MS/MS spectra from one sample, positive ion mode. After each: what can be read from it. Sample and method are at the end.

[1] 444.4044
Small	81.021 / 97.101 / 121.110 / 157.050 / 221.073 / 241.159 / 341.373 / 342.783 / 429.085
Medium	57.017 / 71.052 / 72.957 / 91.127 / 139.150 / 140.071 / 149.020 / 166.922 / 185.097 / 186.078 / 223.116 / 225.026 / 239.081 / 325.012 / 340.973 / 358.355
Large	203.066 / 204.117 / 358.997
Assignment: Best ion formula, uncertain: C26H54NO4+. This scan alone may not settle the call. Some main peaks are unassigned, so the spectrum may be mixed. tR 31.3 min.

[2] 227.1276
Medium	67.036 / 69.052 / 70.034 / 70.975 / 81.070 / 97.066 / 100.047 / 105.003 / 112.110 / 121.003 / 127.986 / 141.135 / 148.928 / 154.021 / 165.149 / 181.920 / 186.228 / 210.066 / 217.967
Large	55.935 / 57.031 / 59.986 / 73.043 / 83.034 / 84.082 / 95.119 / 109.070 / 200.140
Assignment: Losses from the precursor: C6H10O4 to 81.070. No formula scored well. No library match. tR 31.2 min.

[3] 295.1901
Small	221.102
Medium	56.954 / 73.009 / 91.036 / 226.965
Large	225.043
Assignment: Likely siloxane background ion. This scan alone may not settle the call. tR 31.3 min.

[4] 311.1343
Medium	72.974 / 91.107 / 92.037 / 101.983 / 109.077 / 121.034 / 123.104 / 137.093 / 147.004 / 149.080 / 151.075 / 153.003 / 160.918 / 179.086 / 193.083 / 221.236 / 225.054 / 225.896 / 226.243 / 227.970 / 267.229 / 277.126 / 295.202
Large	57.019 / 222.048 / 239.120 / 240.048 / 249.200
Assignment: Likely siloxane background ion. This scan alone may not settle the call. tR 31.2 min.

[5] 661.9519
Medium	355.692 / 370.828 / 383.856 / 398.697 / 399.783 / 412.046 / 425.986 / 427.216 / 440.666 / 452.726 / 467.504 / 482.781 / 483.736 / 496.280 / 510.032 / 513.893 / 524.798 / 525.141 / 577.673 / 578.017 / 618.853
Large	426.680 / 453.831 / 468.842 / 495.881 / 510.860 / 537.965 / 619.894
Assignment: Likely inorganic or metal-containing ion. tR 31.3 min.

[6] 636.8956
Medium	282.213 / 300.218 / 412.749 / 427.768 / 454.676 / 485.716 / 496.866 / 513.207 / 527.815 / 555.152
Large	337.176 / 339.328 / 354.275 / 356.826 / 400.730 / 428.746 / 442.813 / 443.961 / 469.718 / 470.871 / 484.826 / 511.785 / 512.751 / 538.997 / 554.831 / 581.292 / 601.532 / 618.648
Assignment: Likely inorganic or metal-containing ion. tR 31.3 min.

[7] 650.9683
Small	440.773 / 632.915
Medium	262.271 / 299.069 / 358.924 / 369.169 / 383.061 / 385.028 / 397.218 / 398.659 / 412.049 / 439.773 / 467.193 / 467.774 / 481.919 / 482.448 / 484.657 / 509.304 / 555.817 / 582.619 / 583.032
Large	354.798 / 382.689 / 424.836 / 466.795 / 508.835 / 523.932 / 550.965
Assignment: Likely inorganic or metal-containing ion. tR 31.3 min.

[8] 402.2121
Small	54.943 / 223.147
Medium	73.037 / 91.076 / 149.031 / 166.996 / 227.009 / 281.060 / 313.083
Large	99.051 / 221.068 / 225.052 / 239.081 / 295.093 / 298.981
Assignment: Likely siloxane background ion. This scan alone may not settle the call. tR 31.2 min.

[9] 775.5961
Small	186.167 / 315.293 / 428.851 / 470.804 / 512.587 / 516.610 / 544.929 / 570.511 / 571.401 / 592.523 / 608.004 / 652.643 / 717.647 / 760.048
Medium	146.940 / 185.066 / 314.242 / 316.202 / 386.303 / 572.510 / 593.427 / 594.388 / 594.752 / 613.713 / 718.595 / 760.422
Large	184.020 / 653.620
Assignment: Best ion formula, uncertain: C42H84N2O8P+. tR 31.3 min.

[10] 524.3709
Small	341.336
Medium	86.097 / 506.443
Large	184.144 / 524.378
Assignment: Best ion formula, uncertain: C26H55NO7P+. This scan alone may not settle the call. tR 31.3 min.

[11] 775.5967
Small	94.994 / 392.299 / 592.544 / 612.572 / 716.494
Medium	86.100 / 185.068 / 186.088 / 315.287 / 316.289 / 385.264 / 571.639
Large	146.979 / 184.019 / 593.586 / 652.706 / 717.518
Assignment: Best ion formula, uncertain: C42H84N2O8P+. tR 31.2 min.

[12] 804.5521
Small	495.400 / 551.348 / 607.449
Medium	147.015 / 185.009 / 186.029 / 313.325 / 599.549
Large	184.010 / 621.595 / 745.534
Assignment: Ion formula C44H80NNaO8P+; adduct and structure open. This scan alone may not settle the call. tR 31.3 min.

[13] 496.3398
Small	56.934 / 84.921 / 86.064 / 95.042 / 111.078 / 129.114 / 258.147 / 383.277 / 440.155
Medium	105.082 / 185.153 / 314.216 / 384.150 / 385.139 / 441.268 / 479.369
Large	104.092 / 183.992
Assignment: Best ion formula, uncertain: C24H51NO7P+. tR 31.2 min.

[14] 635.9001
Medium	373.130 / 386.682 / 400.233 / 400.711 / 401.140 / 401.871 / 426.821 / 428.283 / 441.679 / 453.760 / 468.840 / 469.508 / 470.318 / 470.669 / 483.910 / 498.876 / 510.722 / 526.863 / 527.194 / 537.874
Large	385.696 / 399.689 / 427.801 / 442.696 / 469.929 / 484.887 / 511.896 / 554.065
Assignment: Likely inorganic or metal-containing ion. tR 31.2 min.

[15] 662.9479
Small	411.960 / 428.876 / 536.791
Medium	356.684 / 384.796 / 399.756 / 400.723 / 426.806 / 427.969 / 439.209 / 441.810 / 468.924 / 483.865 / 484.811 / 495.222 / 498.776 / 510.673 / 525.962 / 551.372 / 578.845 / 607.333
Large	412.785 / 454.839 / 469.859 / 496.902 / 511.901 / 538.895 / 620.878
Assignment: Likely inorganic or metal-containing ion. tR 31.3 min.

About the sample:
Source: Homo sapiens
Acquired on: Orbitrap Eclipse
Material: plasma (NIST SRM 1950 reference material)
Method: MS/MS in quadrupole linear ion trap
Title: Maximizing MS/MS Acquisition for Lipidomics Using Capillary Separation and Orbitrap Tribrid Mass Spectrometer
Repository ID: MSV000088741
